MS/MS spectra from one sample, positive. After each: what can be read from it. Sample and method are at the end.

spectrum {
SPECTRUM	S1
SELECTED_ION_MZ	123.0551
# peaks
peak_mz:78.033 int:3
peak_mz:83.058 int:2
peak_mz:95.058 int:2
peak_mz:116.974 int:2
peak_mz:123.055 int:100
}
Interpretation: Ion C6H7N2O+, likely [M+H]+ of C6H6N2O; structure open. Retention 11.4 min.

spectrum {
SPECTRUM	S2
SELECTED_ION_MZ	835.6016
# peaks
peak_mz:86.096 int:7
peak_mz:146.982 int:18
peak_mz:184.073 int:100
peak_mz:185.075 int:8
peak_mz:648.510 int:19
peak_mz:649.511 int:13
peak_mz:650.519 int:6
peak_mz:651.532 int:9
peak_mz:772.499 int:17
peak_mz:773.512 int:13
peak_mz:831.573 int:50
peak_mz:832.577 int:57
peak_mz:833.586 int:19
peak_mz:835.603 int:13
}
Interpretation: Tentative composition C48H85NO8P+. What was isolated is the M+1 isotope of that ion. Retention 11.8 min.

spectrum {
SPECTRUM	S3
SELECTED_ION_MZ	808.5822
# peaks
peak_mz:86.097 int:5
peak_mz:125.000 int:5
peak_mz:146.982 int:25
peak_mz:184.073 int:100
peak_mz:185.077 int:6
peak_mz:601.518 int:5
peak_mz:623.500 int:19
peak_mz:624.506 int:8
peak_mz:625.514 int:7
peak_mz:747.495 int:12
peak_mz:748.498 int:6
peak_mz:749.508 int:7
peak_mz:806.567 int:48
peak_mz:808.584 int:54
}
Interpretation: Tentative composition C44H84NNaO8P+. Likely class: Glycerophospholipids. Retention 12.3 min.
Peaks: 808.584 = C44H84NNaO8P+ (precursor) | 749.508 = C41H75NaO8P+ | 146.982 = C2H5NaO4P+ | 86.097 = C5H12N+

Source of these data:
Acquired on: maXis
Study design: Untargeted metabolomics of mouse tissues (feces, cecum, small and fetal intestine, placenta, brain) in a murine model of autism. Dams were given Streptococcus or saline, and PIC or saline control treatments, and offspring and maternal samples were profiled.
Run details: run type: pooled QC
Project: CalTech murine model autism study
